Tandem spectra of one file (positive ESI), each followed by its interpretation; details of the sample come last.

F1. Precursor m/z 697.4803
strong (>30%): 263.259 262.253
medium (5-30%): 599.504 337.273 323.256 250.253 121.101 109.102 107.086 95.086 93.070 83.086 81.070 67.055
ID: Best ion formula, uncertain: C39H70O8P+. This ion alone may not settle the call. Much of the strong signal is not assigned to this ion. It comes off at 804 s.

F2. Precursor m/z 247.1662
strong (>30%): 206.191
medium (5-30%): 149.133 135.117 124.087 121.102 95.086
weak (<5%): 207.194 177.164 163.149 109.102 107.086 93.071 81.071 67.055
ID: Best ion formula, uncertain: C12H19N6+. The call may need more than this one scan. Much of the strong signal is not assigned to this ion. It comes off at 805 s.

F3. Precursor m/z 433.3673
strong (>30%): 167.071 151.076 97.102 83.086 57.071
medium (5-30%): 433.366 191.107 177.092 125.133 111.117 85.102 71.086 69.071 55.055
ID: Best ion formula, uncertain: C28H49O3+. This scan alone may not settle the call. (p = 0.76). It comes off at 805 s.
Peak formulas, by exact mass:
  m/z 55.055 C4H7+
  m/z 57.071 C4H9+
  m/z 69.071 C5H9+
  m/z 71.086 C5H11+
  m/z 83.086 C6H11+
  m/z 85.102 C6H13+
  m/z 97.102 C7H13+
  m/z 111.117 C8H15+
  m/z 125.133 C9H17+
  m/z 151.076 C9H11O2+
  m/z 167.071 C9H11O3+
  m/z 177.092 C11H13O2+
  m/z 191.107 C12H15O2+
  m/z 433.366 C28H49O3+ precursor

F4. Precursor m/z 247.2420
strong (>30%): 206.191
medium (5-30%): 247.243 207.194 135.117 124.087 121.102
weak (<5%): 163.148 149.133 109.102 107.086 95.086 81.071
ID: Ion formula C18H31+; adduct and structure open. Much of the strong signal is not assigned to this ion. It comes off at 806 s.

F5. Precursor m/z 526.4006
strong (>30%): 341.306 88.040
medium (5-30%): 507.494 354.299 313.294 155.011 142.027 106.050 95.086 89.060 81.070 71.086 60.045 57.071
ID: Low-mass fragments fit 106.050 C3H8NO3+, 95.086 C7H11+, 89.060 C4H9O2+, 88.040 C3H6NO2+, 81.070 C6H9+, 71.086 C5H11+. It comes off at 806 s.

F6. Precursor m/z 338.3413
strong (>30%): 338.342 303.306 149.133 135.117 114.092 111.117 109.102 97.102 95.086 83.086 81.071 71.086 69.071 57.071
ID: Likely formula C22H43NO ([M+H]+, ion C22H44NO+). (p = 0.96). It comes off at 806 s.
Peak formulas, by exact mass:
  m/z 57.071 C4H9+
  m/z 69.071 C5H9+
  m/z 71.086 C5H11+
  m/z 81.071 C6H9+
  m/z 83.086 C6H11+
  m/z 95.086 C7H11+
  m/z 97.102 C7H13+
  m/z 109.102 C8H13+
  m/z 111.117 C8H15+
  m/z 114.092 C6H12NO+
  m/z 135.117 C10H15+
  m/z 149.133 C11H17+
  m/z 303.306 C22H39+ loss of H2O + NH3
  m/z 338.342 C22H44NO+ precursor

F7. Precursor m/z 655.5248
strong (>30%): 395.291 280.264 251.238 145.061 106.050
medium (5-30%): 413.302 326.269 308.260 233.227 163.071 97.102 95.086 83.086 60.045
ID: Likely formula C37H70N2O7 ([M+H]+, ion C37H71N2O7+). (p = 1.00). It comes off at 806 s.
Peak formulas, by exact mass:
  m/z 60.045 C2H6NO+
  m/z 83.086 C6H11+
  m/z 95.086 C7H11+
  m/z 97.102 C7H13+
  m/z 106.050 C3H8NO3+
  m/z 145.061 C5H9N2O3+
  m/z 163.071 C5H11N2O4+
  m/z 233.227 C17H29+
  m/z 251.238 C17H31O+
  m/z 280.264 C18H34NO+
  m/z 308.260 C19H34NO2+
  m/z 395.291 C22H39N2O4+
  m/z 413.302 C22H41N2O5+
Chance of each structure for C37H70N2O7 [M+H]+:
  CC(C)CCCCCCCCCCCC(=O)OC(CCCCCCCCCCCC(C)C)CC(=O)NCC(=O)NC(CO)C(=O)O: 30%
  NAGlySer 15:0/17:0, CCCCCCCCCCCCCCC(=O)OC(CCCCCCCC)CCCCCCCC(=O)NCC(=O)NC(CO)C(=O)O: 3%
  other: 67%

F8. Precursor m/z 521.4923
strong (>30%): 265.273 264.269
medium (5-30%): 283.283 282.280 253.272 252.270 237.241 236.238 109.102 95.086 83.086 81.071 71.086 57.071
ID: Low-mass fragments fit 109.102 C8H13+, 95.086 C7H11+, 83.086 C6H11+, 81.071 C6H9+, 71.086 C5H11+, 57.071 C4H9+. It comes off at 807 s.

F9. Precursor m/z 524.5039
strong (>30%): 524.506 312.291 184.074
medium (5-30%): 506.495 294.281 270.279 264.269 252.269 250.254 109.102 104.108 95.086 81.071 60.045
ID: Low-mass fragments fit 109.102 C8H13+, 104.108 C5H14NO+, 95.086 C7H11+, 81.071 C6H9+. Often a marker: 104.108 (choline); isomers are possible. It comes off at 807 s.

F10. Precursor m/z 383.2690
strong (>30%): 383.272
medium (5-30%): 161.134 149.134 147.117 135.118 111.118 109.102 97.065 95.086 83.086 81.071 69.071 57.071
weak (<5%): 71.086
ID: Low-mass fragments fit 161.134 C12H17+, 149.134 C11H17+, 147.117 C11H15+, 135.118 C10H15+, 111.118 C8H15+, 109.102 C8H13+, 97.065 C6H9O+, 95.086 C7H11+, 83.086 C6H11+, 81.071 C6H9+, 71.086 C5H11+. It comes off at 807 s.

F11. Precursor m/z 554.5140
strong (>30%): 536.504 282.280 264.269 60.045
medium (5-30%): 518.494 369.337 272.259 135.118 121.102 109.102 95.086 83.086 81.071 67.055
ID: Ion formula C34H68NO4+; adduct and structure open. (p = 1.00). It comes off at 808 s.
Peak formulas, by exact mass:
  m/z 60.045 C2H6NO+
  m/z 67.055 C5H7+
  m/z 81.071 C6H9+
  m/z 83.086 C6H11+
  m/z 95.086 C7H11+
  m/z 109.102 C8H13+
  m/z 121.102 C9H13+
  m/z 135.118 C10H15+
  m/z 264.269 C18H34N+
  m/z 272.259 C16H34NO2+
  m/z 282.280 C18H36NO+
  m/z 369.337 C23H45O3+
  m/z 518.494 C34H64NO2+ loss of 2 H2O

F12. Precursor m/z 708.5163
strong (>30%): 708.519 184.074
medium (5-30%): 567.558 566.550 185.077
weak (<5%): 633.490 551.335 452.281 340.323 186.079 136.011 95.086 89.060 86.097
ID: Best ion formula, uncertain: C37H75NO9P+. (p = 0.67). It comes off at 810 s.
Peak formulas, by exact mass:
  m/z 86.097 C5H12N+
  m/z 95.086 C7H11+
  m/z 184.074 C5H15NO4P+
  m/z 340.323 C21H42NO2+
  m/z 633.490 C35H70O7P+ loss of C2H5NO2
  m/z 708.519 C37H75NO9P+ precursor
Chance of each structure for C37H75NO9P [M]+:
  CCCCCCCCCCCCCCCC(=O)OCC(COP(=O)(O)OCC[N+](C)(C)C)OC(=O)CCCCCCCCCCCOC: 6%
  other: 94%

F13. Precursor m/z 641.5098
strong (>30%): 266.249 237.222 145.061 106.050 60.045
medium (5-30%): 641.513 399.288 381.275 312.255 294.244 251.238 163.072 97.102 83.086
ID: Likely formula C36H68N2O7 ([M+H]+, ion C36H69N2O7+). Likely class: Carboxylic acids and derivatives. (p = 0.99). It comes off at 810 s.
Peak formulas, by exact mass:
  m/z 60.045 C2H6NO+
  m/z 83.086 C6H11+
  m/z 97.102 C7H13+
  m/z 106.050 C3H8NO3+
  m/z 145.061 C5H9N2O3+
  m/z 163.072 C5H11N2O4+
  m/z 237.222 C16H29O+
  m/z 251.238 C17H31O+
  m/z 266.249 C17H32NO+
  m/z 294.244 C18H32NO2+
  m/z 312.255 C18H34NO3+
  m/z 381.275 C21H37N2O4+
  m/z 399.288 C21H39N2O5+
  m/z 641.513 C36H69N2O7+ precursor
Chance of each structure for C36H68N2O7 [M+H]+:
  CC(C)CCCCCCCCCCCC(=O)OC(CCCCCCCCCCC(C)C)CC(=O)NCC(=O)NC(CO)C(=O)O: 10%
  Topostin D (D640), CCCCCCCCCCCCCC(CC(=O)NCC(=O)NC(CO)C(=O)O)OC(=O)CCCCCCCCCCCC(C)C: 8%
  other: 82%

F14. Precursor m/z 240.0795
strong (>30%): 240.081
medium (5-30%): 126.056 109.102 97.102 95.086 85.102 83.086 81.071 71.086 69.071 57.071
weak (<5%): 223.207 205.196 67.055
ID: Low-mass fragments fit 126.056 C6H8NO2+, 109.102 C8H13+, 97.102 C7H13+, 95.086 C7H11+, 85.102 C6H13+, 83.086 C6H11+, 81.071 C6H9+, 71.086 C5H11+, 69.071 C5H9+, 67.055 C5H7+. It comes off at 833 s.

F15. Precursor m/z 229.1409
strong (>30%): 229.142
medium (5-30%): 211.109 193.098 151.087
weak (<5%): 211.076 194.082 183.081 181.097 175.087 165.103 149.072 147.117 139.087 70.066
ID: No confident match or formula. It comes off at 834 s.

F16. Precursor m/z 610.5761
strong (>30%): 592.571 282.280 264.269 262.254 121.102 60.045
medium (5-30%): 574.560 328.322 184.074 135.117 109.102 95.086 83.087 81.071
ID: Likely the lipid Cer 38:1;O3 (C38H75NO4, [M+H]+). (p = 0.89). It comes off at 834 s.
Peak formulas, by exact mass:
  m/z 60.045 C2H6NO+
  m/z 81.071 C6H9+
  m/z 83.087 C6H11+
  m/z 95.086 C7H11+
  m/z 109.102 C8H13+
  m/z 121.102 C9H13+
  m/z 135.117 C10H15+
  m/z 262.254 C18H32N+
  m/z 264.269 C18H34N+
  m/z 282.280 C18H36NO+
  m/z 328.322 C20H42NO2+
  m/z 574.560 C38H72NO2+ loss of 2 H2O
  m/z 592.571 C38H74NO3+ loss of H2O

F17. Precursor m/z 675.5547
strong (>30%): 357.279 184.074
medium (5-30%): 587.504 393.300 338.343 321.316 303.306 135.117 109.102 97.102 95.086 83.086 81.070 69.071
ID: Low-mass fragments fit 135.117 C10H15+, 109.102 C8H13+, 97.102 C7H13+, 95.086 C7H11+, 83.086 C6H11+, 81.070 C6H9+, 69.071 C5H9+. It comes off at 834 s.

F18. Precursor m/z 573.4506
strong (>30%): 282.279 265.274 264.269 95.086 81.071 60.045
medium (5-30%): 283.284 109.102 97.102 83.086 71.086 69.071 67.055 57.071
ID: Low-mass fragments fit 109.102 C8H13+, 97.102 C7H13+, 95.086 C7H11+, 83.086 C6H11+, 81.071 C6H9+, 71.086 C5H11+, 69.071 C5H9+, 60.045 C2H6NO+. It comes off at 835 s.

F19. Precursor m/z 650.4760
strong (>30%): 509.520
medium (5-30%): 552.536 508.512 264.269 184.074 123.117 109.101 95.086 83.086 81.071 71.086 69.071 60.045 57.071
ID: Ion formula C34H69NO8P+; adduct and structure open. This scan alone may not settle the call. (p = 0.94). It comes off at 835 s.
Peak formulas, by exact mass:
  m/z 57.071 C4H9+
  m/z 60.045 C2H6NO+
  m/z 69.071 C5H9+
  m/z 71.086 C5H11+
  m/z 81.071 C6H9+
  m/z 83.086 C6H11+
  m/z 95.086 C7H11+
  m/z 109.101 C8H13+
  m/z 123.117 C9H15+
  m/z 184.074 C5H15NO4P+
  m/z 264.269 C18H34N+
  m/z 508.512 C33H66NO2+

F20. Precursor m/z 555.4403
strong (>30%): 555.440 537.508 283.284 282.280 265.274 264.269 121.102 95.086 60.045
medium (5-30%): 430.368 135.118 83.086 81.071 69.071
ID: Low-mass fragments fit 135.118 C10H15+, 121.102 C9H13+, 95.086 C7H11+, 83.086 C6H11+, 81.071 C6H9+, 69.071 C5H9+. It comes off at 835 s.

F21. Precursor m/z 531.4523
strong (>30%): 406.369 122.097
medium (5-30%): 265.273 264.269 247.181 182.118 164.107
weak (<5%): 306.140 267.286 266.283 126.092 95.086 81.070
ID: Ranked ion formulas (unconfirmed): C33H59N2O3+ (78% of fragment height). If right, neutral C33H58N2O3, [M+H]+. Assuming C33H59N2O3+: peaks explained: 406.369 C26H48NO2+, 264.269 C18H34N+, 247.181 C15H23N2O+, 182.118 C10H16NO2+, 164.107 C10H14NO+, 122.097 C8H12N+. It comes off at 836 s.

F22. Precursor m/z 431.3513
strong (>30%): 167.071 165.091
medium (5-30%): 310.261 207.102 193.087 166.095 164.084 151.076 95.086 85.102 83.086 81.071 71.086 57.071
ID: Likely formula C28H46O3 ([M+H]+, ion C28H47O3+). (p = 0.74). It comes off at 836 s.
Peak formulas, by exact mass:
  m/z 57.071 C4H9+
  m/z 71.086 C5H11+
  m/z 81.071 C6H9+
  m/z 83.086 C6H11+
  m/z 85.102 C6H13+
  m/z 95.086 C7H11+
  m/z 151.076 C9H11O2+
  m/z 164.084 C10H12O2+•
  m/z 165.091 C10H13O2+
  m/z 167.071 C9H11O3+
  m/z 193.087 C11H13O3+
  m/z 207.102 C12H15O3+
Chance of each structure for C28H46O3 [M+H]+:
  CC(=CCC1=C(O)C(C)=C(C)C(=O)C1=O)CCCC(C)CCCC(C)CCCC(C)C: 25%
  CC1=C(C)C2=C(CCC(C)(CCCC(C)CCCC(C)CCCC(C)C)O2)C(=O)C1=O: 19%
  2-hexadecyl-2,7,8-trimethyl-3,4-dihydrochromene-5,6-dione, CCCCCCCCCCCCCCCCC1(C)CCC2=C(O1)C(C)=C(C)C(=O)C2=O: 3%
  other: 53%

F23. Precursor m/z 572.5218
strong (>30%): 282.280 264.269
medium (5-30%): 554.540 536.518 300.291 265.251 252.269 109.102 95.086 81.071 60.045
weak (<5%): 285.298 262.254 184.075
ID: Best ion formula, uncertain: C34H70NO5+. (p = 0.56). It comes off at 836 s.
Peak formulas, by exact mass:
  m/z 60.045 C2H6NO+
  m/z 81.071 C6H9+
  m/z 95.086 C7H11+
  m/z 109.102 C8H13+
  m/z 252.269 C17H34N+
  m/z 262.254 C18H32N+
  m/z 264.269 C18H34N+
  m/z 282.280 C18H36NO+
  m/z 300.291 C18H38NO2+

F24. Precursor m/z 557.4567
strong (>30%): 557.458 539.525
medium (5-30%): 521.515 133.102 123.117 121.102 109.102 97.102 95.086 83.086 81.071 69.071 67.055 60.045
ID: Best ion formula, uncertain: C36H61O4+. The call may need more than this one scan. (p = 0.57). It comes off at 837 s.
Peak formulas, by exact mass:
  m/z 67.055 C5H7+
  m/z 69.071 C5H9+
  m/z 81.071 C6H9+
  m/z 83.086 C6H11+
  m/z 95.086 C7H11+
  m/z 97.102 C7H13+
  m/z 109.102 C8H13+
  m/z 121.102 C9H13+
  m/z 123.117 C9H15+
  m/z 133.102 C10H13+
  m/z 557.458 C36H61O4+ precursor

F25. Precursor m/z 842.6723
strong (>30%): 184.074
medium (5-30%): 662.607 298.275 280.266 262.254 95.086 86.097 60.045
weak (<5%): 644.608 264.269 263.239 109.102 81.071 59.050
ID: Low-mass fragments fit 95.086 C7H11+, 86.097 C5H12N+. It comes off at 838 s.

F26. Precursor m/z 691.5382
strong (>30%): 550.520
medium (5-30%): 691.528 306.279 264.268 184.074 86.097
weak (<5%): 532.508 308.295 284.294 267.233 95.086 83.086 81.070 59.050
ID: Best ion formula, uncertain: C37H76N2O7P+. (p = 0.73). It comes off at 839 s.
Peak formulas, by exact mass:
  m/z 86.097 C5H12N+
  m/z 95.086 C7H11+
  m/z 184.074 C5H15NO4P+
  m/z 267.233 C17H31O2+
  m/z 550.520 C35H68NO3+

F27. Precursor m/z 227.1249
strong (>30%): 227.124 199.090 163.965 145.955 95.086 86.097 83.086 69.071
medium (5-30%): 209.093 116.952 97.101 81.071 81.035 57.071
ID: Low-mass fragments fit 97.101 C7H13+, 83.086 C6H11+, 69.071 C5H9+, 57.071 C4H9+. It comes off at 839 s.

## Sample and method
Source given for the study: cereal vinegar sediment (food)
Acquired on: Q Exactive HF-X
Preparation in this study: 100 mg sediment extracted with 80% methanol containing 2-chlorophenylalanine, bead grinding, ultrasonication, centrifugation, 0.22 um filtration. Vanquish UHPLC, HSS T3 column, Q Exactive HF-X, positive mode, DDA HCD.
Extract: 80% methanol
Method: positive mode, HSS T3, Q Exactive HF-X
Material: cereal vinegar sediment
Title: LC-MS raw data for cereal vinegar sediments
Tags: cereal vinegar sediment, LC-MS
